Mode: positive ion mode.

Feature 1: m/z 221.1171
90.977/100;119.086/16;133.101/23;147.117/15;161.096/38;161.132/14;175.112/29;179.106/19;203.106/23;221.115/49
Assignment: Ion formula C13H17O3+; adduct and structure open. (p = 1.00). Observed at 825 s.
Assigned peaks: 221.115: C13H17O3+ precursor; 203.106: C13H15O2+; 179.106: C11H15O2+; 175.112: C12H15O+; 147.117: C11H15+; 119.086: C9H11+

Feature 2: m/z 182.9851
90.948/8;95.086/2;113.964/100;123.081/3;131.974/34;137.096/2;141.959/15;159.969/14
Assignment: Likely inorganic or metal-containing ion. A better scan would help confirm this. (p = 0.78). Observed at 812 s.

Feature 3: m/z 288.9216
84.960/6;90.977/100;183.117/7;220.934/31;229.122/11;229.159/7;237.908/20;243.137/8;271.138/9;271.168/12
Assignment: Likely inorganic or metal-containing ion. A better scan would help confirm this. (p = 0.78). Observed at 822 s.

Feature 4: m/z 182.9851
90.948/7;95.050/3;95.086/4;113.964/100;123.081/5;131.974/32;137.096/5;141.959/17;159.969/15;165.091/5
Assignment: Likely inorganic or metal-containing ion. A better scan would help confirm this. (p = 0.78). Observed at 825 s.

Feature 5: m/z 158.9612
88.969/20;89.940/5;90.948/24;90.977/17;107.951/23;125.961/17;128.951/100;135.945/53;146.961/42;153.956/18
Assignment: Likely inorganic or metal-containing ion. (p = 0.80). Observed at 806 s.

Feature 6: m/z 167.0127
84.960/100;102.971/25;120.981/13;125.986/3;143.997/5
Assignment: Likely inorganic or metal-containing ion. (p = 0.80). Observed at 815 s.

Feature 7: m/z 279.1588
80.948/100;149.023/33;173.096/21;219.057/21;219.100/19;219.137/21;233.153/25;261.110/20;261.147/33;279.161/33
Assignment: Likely formula C16H22O4 ([M+H]+, ion C16H23O4+). (p = 0.93). Observed at 824 s.
Assigned peaks: 279.161: C16H23O4+ precursor; 233.153: C15H21O2+; 149.023: C8H5O3+

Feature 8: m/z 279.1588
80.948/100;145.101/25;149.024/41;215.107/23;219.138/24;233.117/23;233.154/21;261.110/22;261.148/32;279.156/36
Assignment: Likely formula C16H22O4 ([M+H]+, ion C16H23O4+). (p = 0.90). Observed at 818 s.
Assigned peaks: 279.156: C16H23O4+ precursor; 261.148: C16H21O3+; 233.154: C15H21O2+; 233.117: C14H17O3+; 219.138: C14H19O2+; 215.107: C14H15O2+; 149.024: C8H5O3+

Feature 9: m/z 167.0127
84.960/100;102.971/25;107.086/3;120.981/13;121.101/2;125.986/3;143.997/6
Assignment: Likely inorganic or metal-containing ion. (p = 0.80). Observed at 822 s.

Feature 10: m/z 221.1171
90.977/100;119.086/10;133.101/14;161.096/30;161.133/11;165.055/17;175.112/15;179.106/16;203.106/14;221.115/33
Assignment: Ion formula C13H17O3+; adduct and structure open. (p = 0.99). Observed at 806 s.
Assigned peaks: 221.115: C13H17O3+ precursor; 203.106: C13H15O2+; 179.106: C11H15O2+; 175.112: C12H15O+; 165.055: C9H9O3+; 119.086: C9H11+

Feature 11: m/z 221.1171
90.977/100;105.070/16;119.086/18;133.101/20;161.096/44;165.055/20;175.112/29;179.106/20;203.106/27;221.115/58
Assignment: Precursor loses H2O to 203.106, C2H2O to 179.106, CH2O2 to 175.112, C4H8 to 165.055. By mass alone: 119.086 C9H11+, 105.070 C8H9+. Formula: undetermined. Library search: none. Observed at 818 s.

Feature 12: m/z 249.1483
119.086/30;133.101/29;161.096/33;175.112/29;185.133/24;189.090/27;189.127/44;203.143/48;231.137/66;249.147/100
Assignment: Likely formula C15H20O3 ([M+H]+, ion C15H21O3+). Likely class: Prenol lipids. (p = 0.81). Observed at 823 s.
Assigned peaks: 249.147: C15H21O3+ precursor; 203.143: C14H19O+; 189.127: C13H17O+; 185.133: C14H17+; 175.112: C12H15O+; 119.086: C9H11+

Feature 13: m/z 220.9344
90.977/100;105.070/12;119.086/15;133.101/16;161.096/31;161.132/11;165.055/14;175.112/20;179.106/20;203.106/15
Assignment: Formula: undetermined. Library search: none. Observed at 813 s.

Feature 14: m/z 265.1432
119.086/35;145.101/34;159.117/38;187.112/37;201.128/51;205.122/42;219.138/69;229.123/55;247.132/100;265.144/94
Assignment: Tentatively CC(C(=O)O)=C1CCC2(C)CCC(=O)C(C)C2C1=O (C15H20O4, [M+H]+). (p = 0.50). Observed at 820 s.
Chance of each structure: 50% CC(C(=O)O)=C1CCC2(C)CCC(=O)C(C)C2C1=O as [M+H]+; 6% artemisinin, CC1CCC2C(C)C(=O)OC3OC4(C)CCC1C32OO4 as [M+H-H2O]+; 4% Stereumin M, C=C1COC2C(C)C(=O)CC3C(C)CC(=O)C1(O)C32 as [M+H]+; 40% none of these
Assigned peaks: 265.144: C15H21O4+ precursor; 229.123: C15H17O2+; 219.138: C14H19O2+; 205.122: C13H17O2+; 201.128: C14H17O+; 187.112: C13H15O+; 119.086: C9H11+

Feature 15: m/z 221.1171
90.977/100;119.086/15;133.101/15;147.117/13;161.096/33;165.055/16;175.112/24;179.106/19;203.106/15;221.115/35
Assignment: Ion formula C13H17O3+; adduct and structure open. (p = 1.00). Observed at 812 s.
Assigned peaks: 221.115: C13H17O3+ precursor; 203.106: C13H15O2+; 179.106: C11H15O2+; 175.112: C12H15O+; 165.055: C9H9O3+; 147.117: C11H15+; 119.086: C9H11+

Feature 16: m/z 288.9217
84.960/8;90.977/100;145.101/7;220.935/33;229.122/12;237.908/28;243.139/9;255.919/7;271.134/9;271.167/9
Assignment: Likely inorganic or metal-containing ion. A better scan would help confirm this. (p = 0.78). Observed at 814 s.

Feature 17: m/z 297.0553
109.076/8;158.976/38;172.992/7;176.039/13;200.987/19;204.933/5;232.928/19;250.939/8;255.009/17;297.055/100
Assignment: Tentatively imazalil, C=CCOC(Cn1ccnc1)c1ccc(Cl)cc1Cl (C14H14Cl2N2O, [M+H]+). Likely class: Benzene and substituted derivatives. (p = 0.64). Observed at 821 s.
Chance of each structure for C14H14Cl2N2O [M+H]+: 64% imazalil, C=CCOC(Cn1ccnc1)c1ccc(Cl)cc1Cl; 36% none of these
Assigned peaks: 297.055: C14H15Cl2N2O+ precursor; 255.009: C11H9Cl2N2O+; 200.987: C9H7Cl2O+; 176.039: C11H9Cl+•; 172.992: C8H7Cl2+; 158.976: C7H5Cl2+; 109.076: C6H9N2+

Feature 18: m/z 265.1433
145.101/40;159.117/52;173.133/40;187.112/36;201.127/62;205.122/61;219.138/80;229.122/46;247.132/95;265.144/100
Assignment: Ion formula C15H21O4+; adduct and structure open. (p = 1.00). Observed at 827 s.
Assigned peaks: 265.144: C15H21O4+ precursor; 229.122: C15H17O2+; 219.138: C14H19O2+; 205.122: C13H17O2+; 201.127: C14H17O+; 187.112: C13H15O+; 173.133: C13H17+

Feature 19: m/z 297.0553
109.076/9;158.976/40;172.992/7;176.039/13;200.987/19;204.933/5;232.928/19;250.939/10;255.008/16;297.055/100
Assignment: Tentatively imazalil, C=CCOC(Cn1ccnc1)c1ccc(Cl)cc1Cl (C14H14Cl2N2O, [M+H]+). Likely class: Benzene and substituted derivatives. (p = 0.64). Observed at 815 s.
Chance of each structure for C14H14Cl2N2O [M+H]+: 64% imazalil, C=CCOC(Cn1ccnc1)c1ccc(Cl)cc1Cl; 36% none of these
Assigned peaks: 297.055: C14H15Cl2N2O+ precursor; 255.008: C11H9Cl2N2O+; 200.987: C9H7Cl2O+; 176.039: C11H9Cl+•; 172.992: C8H7Cl2+; 158.976: C7H5Cl2+; 109.076: C6H9N2+

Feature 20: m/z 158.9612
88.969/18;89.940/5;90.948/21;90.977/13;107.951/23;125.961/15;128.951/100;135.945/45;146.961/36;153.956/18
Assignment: Likely inorganic or metal-containing ion. (p = 0.80). Observed at 812 s.

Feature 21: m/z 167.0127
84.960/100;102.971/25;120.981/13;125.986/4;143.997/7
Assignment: Likely inorganic or metal-containing ion. (p = 0.80). Observed at 804 s.

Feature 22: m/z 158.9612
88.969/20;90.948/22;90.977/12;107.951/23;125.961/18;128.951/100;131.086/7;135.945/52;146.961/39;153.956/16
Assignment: Likely inorganic or metal-containing ion. (p = 0.80). Observed at 824 s.

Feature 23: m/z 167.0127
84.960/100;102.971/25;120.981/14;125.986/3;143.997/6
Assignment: Likely inorganic or metal-containing ion. (p = 0.80). Observed at 810 s.

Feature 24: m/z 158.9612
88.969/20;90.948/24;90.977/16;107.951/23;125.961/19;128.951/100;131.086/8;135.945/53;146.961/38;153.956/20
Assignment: Likely inorganic or metal-containing ion. (p = 0.80). Observed at 818 s.

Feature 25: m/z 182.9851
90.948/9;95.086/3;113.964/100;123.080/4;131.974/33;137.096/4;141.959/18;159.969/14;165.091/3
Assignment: Likely inorganic or metal-containing ion. A better scan would help confirm this. (p = 0.78). Observed at 819 s.

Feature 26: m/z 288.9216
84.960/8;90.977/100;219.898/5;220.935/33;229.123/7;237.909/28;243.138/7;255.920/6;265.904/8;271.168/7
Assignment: Likely inorganic or metal-containing ion. A better scan would help confirm this. (p = 0.78). Observed at 808 s.

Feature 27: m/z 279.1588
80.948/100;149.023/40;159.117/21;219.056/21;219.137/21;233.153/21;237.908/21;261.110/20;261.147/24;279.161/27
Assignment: Likely formula C16H22O4 ([M+H]+, ion C16H23O4+). (p = 0.93). Observed at 811 s.
Assigned peaks: 279.161: C16H23O4+ precursor; 233.153: C15H21O2+; 219.137: C14H19O2+; 149.023: C8H5O3+

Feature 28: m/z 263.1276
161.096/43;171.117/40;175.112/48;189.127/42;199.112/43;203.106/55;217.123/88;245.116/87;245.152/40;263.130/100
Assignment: Precursor loses CH2O2 to 217.123, C2H4O2 to 203.106, CH2O2 + H2O to 199.112, C2H2O3 to 189.127. By mass alone: 171.117 C13H15+. Formula: undetermined. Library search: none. Observed at 817 s.

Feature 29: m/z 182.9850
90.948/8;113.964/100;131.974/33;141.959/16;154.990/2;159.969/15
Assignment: Likely inorganic or metal-containing ion. (p = 0.80). Observed at 806 s.

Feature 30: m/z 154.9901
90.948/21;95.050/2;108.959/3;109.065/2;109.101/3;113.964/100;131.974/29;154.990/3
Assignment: Likely iron adduct ion: FeC4H7N2O+. (p = 0.92). Observed at 805 s.

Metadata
Source given for the study: environmental samples
Acquired on: Q Exactive
Preparation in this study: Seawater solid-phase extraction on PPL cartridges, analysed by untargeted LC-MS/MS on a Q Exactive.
Extract: PPL solid-phase extraction
Material: coastal sea water DOM
Project: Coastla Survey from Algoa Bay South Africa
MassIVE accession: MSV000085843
